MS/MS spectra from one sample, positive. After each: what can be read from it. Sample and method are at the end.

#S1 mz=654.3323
637.3068 <1.000> <C33H51O8P2+ loss of NH3>
581.2440 <0.379> <C29H43O8P2+ loss of C4H11N>
654.3303 <0.256> <C33H54NO8P2+ precursor>
525.1839 <0.088>
Interpretation: Tentative composition C33H54NO8P2+. Retention time: 154 s.
Chance of each structure for C33H50O8P2 [M+NH4]+: CC(C)(C)c1ccc(OP2(=O)OCC3(CO2)COP(=O)(Oc2ccc(C(C)(C)C)cc2C(C)(C)C)OC3)c(C(C)(C)C)c1: 38%; other: 62%

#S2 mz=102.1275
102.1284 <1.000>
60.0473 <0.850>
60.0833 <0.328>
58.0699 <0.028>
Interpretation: Tentative composition C6H16N+. Retention time: 155 s.

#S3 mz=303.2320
303.2320 <1.000> <C20H31O2+ precursor>
149.0598 <0.485> <C9H9O2+ loss of C11H22>
121.0276 <0.176> <C7H5O2+ loss of C13H26>
191.1067 <0.078> <C12H15O2+ loss of C8H16>
219.1341 <0.073>
233.1477 <0.058>
285.2309 <0.045>
173.0983 <0.039>
245.1840 <0.036>
107.0520 <0.034>
285.2975 <0.028>
149.0986 <0.026>
83.0884 <0.024>
135.0813 <0.023> <C9H11O+ loss of C11H20O>
286.2770 <0.022>
262.2672 <0.022>
217.1578 <0.020> <C15H21O+ loss of C5H10O>
205.1208 <0.019>
179.0388 <0.018>
172.0784 <0.017>
161.0878 <0.017>
285.3214 <0.017>
Interpretation: Likely formula C20H30O2 ([M+H]+, ion C20H31O2+). Retention time: 156 s.

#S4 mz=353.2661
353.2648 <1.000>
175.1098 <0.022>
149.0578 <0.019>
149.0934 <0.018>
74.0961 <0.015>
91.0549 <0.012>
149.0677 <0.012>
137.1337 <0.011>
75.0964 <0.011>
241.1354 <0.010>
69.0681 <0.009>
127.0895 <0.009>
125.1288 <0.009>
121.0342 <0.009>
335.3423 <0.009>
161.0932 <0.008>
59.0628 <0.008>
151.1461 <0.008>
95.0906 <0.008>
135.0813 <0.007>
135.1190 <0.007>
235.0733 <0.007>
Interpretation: Composition C19H38NaO4+; not identified further. Another ion of the same compound would help confirm this. Retention time: 156 s.

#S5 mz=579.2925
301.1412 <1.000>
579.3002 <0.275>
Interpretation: Tentative composition C32H44NaO8+. Retention time: 157 s.

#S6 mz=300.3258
300.3264 <1.000> <C19H42NO+ precursor>
282.3147 <0.189> <C19H40N+ loss of H2O>
283.2645 <0.065>
283.1680 <0.041>
282.2777 <0.022>
198.2199 <0.020> <C13H28N+ loss of C6H14O>
283.2256 <0.020>
265.1852 <0.018>
247.2397 <0.016>
283.1898 <0.015>
121.1045 <0.015>
283.2862 <0.013>
239.9951 <0.012>
149.1329 <0.012>
247.1291 <0.012>
197.9502 <0.011>
147.0802 <0.009>
265.2153 <0.009>
88.1147 <0.009>
55.0603 <0.009>
89.0633 <0.008>
140.0729 <0.008>
Interpretation: Likely formula C19H41NO ([M+H]+, ion C19H42NO+). Retention time: 158 s.
Chance of each structure for C19H41NO [M+H]+: 1-(hexadecylamino)propan-2-ol, CCCCCCCCCCCCCCCCNCC(C)O: 7%; 1-aminononadecan-2-ol, CCCCCCCCCCCCCCCCCC(O)CN: 6%; other: 87%

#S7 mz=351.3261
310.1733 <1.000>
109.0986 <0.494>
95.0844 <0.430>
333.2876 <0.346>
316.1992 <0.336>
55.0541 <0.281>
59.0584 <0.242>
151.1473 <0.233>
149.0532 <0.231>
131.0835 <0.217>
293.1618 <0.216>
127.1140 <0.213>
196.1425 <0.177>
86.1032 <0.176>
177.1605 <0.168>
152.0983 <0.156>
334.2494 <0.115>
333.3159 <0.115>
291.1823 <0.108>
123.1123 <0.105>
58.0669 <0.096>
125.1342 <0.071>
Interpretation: Mass differences fit H2O to 333.3159. By mass alone: 55.0541 C4H7+. No confident formula. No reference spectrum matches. Retention time: 158 s.

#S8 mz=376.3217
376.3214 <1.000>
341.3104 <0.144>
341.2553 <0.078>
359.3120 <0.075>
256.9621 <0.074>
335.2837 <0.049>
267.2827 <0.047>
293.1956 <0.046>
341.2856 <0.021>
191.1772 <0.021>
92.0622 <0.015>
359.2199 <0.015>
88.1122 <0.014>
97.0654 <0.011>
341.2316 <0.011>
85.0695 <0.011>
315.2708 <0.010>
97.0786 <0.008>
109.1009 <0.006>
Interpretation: Tentative composition C22H43NNaO2+. Another ion of the same compound would help confirm this. Retention time: 158 s.

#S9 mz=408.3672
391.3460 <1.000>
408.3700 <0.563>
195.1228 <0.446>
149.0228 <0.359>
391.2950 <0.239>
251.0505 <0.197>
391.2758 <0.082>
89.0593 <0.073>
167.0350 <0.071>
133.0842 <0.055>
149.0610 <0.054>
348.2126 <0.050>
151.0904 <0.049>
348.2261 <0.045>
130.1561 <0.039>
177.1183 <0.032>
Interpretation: Composition C22H50NO5+; not identified further. A better scan would help confirm this. Retention time: 159 s.

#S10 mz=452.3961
452.3969 <1.000> <C24H54NO6+ precursor>
435.3700 <0.937> <C24H51O6+ loss of NH3>
239.1461 <0.243>
133.0860 <0.096>
417.3307 <0.089>
89.0619 <0.070>
177.1069 <0.054>
399.3289 <0.030>
391.9826 <0.030>
169.1642 <0.028>
Interpretation: Tentatively CCCCCCCCCCCCCCOCCOCCOCCOCCOCCO or a related isomer (C24H50O6, [M+NH4]+). A better scan would help confirm this. Retention time: 159 s.
Chance of each structure for C24H50O6 [M+NH4]+: CCCCCCCCCCCCCCOCCOCCOCCOCCOCCO: 58%; other: 42%

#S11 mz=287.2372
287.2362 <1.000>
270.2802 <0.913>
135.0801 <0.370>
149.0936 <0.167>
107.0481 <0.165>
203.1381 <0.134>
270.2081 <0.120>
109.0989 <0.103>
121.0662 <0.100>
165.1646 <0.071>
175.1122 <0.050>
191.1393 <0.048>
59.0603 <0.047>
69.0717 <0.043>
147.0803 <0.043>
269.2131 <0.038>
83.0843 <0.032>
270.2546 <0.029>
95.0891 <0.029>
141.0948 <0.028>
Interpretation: Likely formula C20H30O ([M+H]+, ion C20H31O+). Retention time: 163 s.

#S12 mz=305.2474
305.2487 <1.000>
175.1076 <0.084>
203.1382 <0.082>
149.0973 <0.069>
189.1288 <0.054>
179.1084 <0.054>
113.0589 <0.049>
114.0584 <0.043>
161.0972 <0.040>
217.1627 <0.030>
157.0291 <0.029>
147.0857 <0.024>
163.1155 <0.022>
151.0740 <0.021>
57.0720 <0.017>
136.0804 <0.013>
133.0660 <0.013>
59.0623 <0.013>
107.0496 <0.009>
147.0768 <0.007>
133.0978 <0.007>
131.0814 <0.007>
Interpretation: Tentative composition C20H33O2+. Retention time: 163 s.

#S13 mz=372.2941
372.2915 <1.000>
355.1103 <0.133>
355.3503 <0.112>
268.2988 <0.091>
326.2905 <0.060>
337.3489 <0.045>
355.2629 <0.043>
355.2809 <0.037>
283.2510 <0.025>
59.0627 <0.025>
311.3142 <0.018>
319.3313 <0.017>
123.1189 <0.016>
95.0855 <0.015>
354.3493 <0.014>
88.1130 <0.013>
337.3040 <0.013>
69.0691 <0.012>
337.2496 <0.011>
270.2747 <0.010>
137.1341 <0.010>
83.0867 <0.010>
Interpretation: By mass alone: 95.0855 C7H11+, 88.1130 C5H14N+, 83.0867 C6H11+, 69.0691 C5H9+. No confident formula. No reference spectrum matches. Retention time: 163 s.

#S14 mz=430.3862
430.3901 <1.000> <C25H52NO4+ precursor>
311.2937 <0.564> <C20H39O2+ loss of C5H13NO2>
296.2010 <0.042>
295.1984 <0.018>
Interpretation: Tentative composition C25H52NO4+. A better scan would help confirm this. Retention time: 164 s.

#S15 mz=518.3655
381.3003 <1.000> <C23H41O4+ loss of C4H11NO4>
518.3714 <0.919> <C27H52NO8+ precursor>
159.0646 <0.393> <C7H11O4+>
441.3270 <0.276>
460.3936 <0.087>
483.3688 <0.071>
441.3038 <0.060>
501.3425 <0.054> <C27H49O8+ loss of NH3>
240.1750 <0.038>
117.0564 <0.035>
59.0639 <0.031>
Interpretation: Tentatively 2,3-diacetyloxypropyl 12-acetyloxyoctadecanoate, CCCCCCC(CCCCCCCCCCC(=O)OCC(COC(C)=O)OC(C)=O)OC(C)=O or a related isomer (C27H48O8, [M+NH4]+). Retention time: 164 s.
Chance of each structure for C27H48O8 [M+NH4]+: 2,3-diacetyloxypropyl 12-acetyloxyoctadecanoate, CCCCCCC(CCCCCCCCCCC(=O)OCC(COC(C)=O)OC(C)=O)OC(C)=O: 39%; 1,3-diacetyloxypropan-2-yl 12-acetyloxyoctadecanoate, CCCCCCC(CCCCCCCCCCC(=O)OC(COC(C)=O)COC(C)=O)OC(C)=O: 7%; 2,3-diacetyloxypropyl 10-acetyloxyoctadecanoate, CCCCCCCCC(CCCCCCCCC(=O)OCC(COC(C)=O)OC(C)=O)OC(C)=O: 4%; other: 50%

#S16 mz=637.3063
637.3022 <1.000> <C33H51O8P2+ precursor>
581.2371 <0.398> <C29H43O8P2+ loss of C4H8>
525.1824 <0.167> <C25H35O8P2+ loss of C8H16>
393.0762 <0.065>
628.4022 <0.037>
620.3874 <0.027>
337.0254 <0.027>
304.9161 <0.025>
341.0967 <0.020>
628.8976 <0.018>
581.2054 <0.018>
184.0722 <0.017>
59.0617 <0.017>
Interpretation: Tentative composition C33H51O8P2+. Another ion of the same compound would help confirm this. Retention time: 165 s.

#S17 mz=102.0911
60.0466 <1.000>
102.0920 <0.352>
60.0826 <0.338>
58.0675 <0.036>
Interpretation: Tentative composition C5H12NO+. Retention time: 165 s.

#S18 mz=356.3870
356.3903 <1.000> <C23H50NO+ precursor>
338.3794 <0.361> <C23H48N+ loss of H2O>
297.2838 <0.086>
339.2426 <0.031>
339.2894 <0.024>
339.3193 <0.024>
83.0852 <0.021> <C6H11+>
88.1130 <0.018> <C5H14N+>
321.2763 <0.014>
298.3120 <0.014>
247.2518 <0.013>
55.0547 <0.013>
307.2478 <0.011>
303.2947 <0.011>
Interpretation: Likely formula C23H49NO ([M+H]+, ion C23H50NO+). Retention time: 166 s.
Chance of each structure for C23H49NO [M+H]+: 1-(icosylamino)propan-2-ol, CCCCCCCCCCCCCCCCCCCCNCC(C)O: 17%; 1-aminotricosan-2-ol, CCCCCCCCCCCCCCCCCCCCCC(O)CN: 10%; 18-(pentylamino)octadecan-7-ol, CCCCCCC(O)CCCCCCCCCCCNCCCCC: 10%; other: 63%

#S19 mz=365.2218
365.2217 <1.000> <C23H29N2O2+ precursor>
253.0974 <0.206> <C15H13N2O2+ loss of C8H16>
251.0812 <0.174> <C15H11N2O2+ loss of C8H18>
252.0877 <0.133>
140.1454 <0.070>
238.0720 <0.058>
350.1992 <0.052>
235.0878 <0.045> <C15H11N2O+ loss of C8H18O>
58.0671 <0.043>
236.0717 <0.037> <C15H10NO2+ loss of C8H19N>
223.0871 <0.023> <C14H11N2O+ loss of C9H18O>
252.1924 <0.018>
348.2983 <0.017>
226.1708 <0.017>
149.0232 <0.017>
282.1418 <0.016>
348.3366 <0.015>
347.2141 <0.014> <C23H27N2O+ loss of H2O>
149.0643 <0.013>
320.3069 <0.012>
126.1281 <0.012> <C8H16N+>
308.7918 <0.011>
Interpretation: Tentatively 1-(methylamino)-4-(octylamino)anthracene-9,10-dione, CCCCCCCCNc1ccc(NC)c2c1C(=O)c1ccccc1C2=O (C23H28N2O2, [M+H]+). Likely class: Anthracenes. Retention time: 166 s.
Chance of each structure for C23H28N2O2 [M+H]+: 1-(methylamino)-4-(octylamino)anthracene-9,10-dione, CCCCCCCCNc1ccc(NC)c2c1C(=O)c1ccccc1C2=O: 53%; 1-(2-ethylhexylamino)-4-(methylamino)anthracene-9,10-dione, CCCCC(CC)CNc1ccc(NC)c2c1C(=O)c1ccccc1C2=O: 6%; other: 41%

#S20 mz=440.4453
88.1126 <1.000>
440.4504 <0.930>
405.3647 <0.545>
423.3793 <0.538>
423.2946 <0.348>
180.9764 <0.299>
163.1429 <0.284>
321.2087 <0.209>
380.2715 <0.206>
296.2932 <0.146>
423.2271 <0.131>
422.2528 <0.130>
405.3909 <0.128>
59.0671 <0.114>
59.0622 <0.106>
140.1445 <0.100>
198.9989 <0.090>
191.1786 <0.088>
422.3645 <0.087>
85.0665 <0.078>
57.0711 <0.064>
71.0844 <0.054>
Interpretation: By mass alone: 163.1429 C7H19N2O2+, 140.1445 C9H18N+, 88.1126 C5H14N+, 71.0844 C5H11+, 57.0711 C4H9+. No confident formula. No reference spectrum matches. Retention time: 166 s.

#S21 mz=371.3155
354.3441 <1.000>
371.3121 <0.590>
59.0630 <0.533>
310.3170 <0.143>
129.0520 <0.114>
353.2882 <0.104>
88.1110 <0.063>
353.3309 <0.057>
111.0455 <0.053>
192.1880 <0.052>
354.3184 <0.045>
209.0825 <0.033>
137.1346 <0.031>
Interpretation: Tentative composition C22H43O4+. A better scan would help confirm this. Retention time: 171 s.

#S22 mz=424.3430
407.3178 <1.000> <C25H43O4+ loss of NH3>
424.3372 <0.452> <C25H46NO4+ precursor>
315.2686 <0.326> <C22H35O+ loss of C3H11NO3>
297.2613 <0.149>
389.3093 <0.097>
333.2775 <0.076> <C22H37O2+ loss of C3H9NO2>
323.2278 <0.073>
133.1024 <0.053>
135.1133 <0.048>
231.2102 <0.047> <C17H27+ loss of C8H19NO4>
171.1128 <0.046>
121.1032 <0.046>
203.1805 <0.043> <C15H23+>
215.1926 <0.043>
119.0844 <0.042> <C9H11+>
361.2658 <0.040>
205.1876 <0.037>
161.1320 <0.036>
105.0690 <0.032>
191.1783 <0.032>
143.0835 <0.032>
Interpretation: Likely formula C25H42O4 ([M+NH4]+, ion C25H46NO4+). Retention time: 173 s.

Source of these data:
Organism or sample type: Mus musculus
Sample metadata: material: dorsal root ganglia; strain: C57BL/6; time: 24 weeks of age; treatment: high-fat diet plus streptozotocin, diet reversed to control
Data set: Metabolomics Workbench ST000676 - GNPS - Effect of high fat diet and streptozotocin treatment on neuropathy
Tags: Metabolomics Workbench, ST000676, MS analysis
Repository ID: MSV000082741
